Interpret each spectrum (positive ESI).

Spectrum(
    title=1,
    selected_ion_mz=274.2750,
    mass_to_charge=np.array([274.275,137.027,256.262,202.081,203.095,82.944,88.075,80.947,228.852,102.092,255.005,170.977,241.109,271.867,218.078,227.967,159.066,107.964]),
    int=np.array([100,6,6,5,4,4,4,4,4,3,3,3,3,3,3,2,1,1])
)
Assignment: Ion formula probably C16H36NO2+. A better scan would help confirm this. Eluted at 868 s.

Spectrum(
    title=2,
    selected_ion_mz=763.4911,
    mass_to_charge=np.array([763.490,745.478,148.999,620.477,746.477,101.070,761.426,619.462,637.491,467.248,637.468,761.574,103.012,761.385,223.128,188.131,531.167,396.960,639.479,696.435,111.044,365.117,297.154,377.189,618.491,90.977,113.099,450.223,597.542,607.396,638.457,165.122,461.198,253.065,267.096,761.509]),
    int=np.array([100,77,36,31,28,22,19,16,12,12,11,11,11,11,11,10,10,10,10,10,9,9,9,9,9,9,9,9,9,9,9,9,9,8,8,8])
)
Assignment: Ion formula probably C48H68NaO6+. Eluted at 868 s.

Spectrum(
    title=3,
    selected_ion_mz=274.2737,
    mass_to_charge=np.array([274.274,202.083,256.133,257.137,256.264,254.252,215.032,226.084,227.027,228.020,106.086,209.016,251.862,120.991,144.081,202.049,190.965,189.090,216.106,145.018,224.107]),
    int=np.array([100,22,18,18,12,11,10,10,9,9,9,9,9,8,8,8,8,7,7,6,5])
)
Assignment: Ion formula probably C16H36NO2+. Eluted at 869 s.

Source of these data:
Organism or sample type: Citrus sinensis
Acquired on: maXis 4G
Preparation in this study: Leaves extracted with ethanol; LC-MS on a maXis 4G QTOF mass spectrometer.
Run details: method: maXis 4G LC-MS; extract: ethanol; material: leaf
Title: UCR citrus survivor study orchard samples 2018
